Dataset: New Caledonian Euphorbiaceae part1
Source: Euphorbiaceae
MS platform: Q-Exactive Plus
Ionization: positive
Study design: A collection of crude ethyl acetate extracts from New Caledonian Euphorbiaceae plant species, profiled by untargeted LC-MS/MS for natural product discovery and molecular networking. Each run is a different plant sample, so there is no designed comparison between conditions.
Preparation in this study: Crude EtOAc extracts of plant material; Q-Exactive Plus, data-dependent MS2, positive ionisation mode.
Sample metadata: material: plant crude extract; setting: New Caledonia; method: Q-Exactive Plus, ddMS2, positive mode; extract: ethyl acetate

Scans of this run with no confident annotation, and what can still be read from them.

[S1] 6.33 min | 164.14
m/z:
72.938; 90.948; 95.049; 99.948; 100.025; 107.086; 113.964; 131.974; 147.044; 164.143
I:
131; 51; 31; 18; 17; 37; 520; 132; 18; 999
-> No formula scored well. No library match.

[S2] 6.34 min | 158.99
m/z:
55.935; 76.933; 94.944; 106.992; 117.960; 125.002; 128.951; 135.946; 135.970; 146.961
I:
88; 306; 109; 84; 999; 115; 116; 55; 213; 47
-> Reads as inorganic or metal-containing ion.

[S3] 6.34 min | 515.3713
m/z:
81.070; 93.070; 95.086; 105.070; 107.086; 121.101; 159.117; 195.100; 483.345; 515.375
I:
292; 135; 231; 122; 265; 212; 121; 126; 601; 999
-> By mass alone: 107.086 C8H11+, 95.086 C7H11+, 81.070 C6H9+. No formula scored well. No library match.

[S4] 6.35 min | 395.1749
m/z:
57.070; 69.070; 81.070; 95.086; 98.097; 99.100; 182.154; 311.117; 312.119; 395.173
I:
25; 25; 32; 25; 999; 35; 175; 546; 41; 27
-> By mass alone: 98.097 C6H12N+. No formula scored well. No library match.

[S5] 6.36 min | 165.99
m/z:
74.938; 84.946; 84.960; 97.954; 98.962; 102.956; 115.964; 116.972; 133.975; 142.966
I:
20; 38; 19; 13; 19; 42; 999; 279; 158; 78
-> Reads as inorganic or metal-containing ion.

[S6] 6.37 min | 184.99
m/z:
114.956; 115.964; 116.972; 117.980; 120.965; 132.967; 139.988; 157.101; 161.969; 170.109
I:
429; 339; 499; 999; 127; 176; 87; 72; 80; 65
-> Reads as inorganic or metal-containing ion.

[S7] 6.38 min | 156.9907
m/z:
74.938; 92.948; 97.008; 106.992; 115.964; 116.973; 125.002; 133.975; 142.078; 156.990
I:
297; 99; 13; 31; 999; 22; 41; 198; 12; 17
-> Reads as inorganic or metal-containing ion.

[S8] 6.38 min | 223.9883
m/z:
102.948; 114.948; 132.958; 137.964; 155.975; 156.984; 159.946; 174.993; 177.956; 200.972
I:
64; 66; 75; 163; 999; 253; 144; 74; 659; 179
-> Reads as inorganic or metal-containing ion.
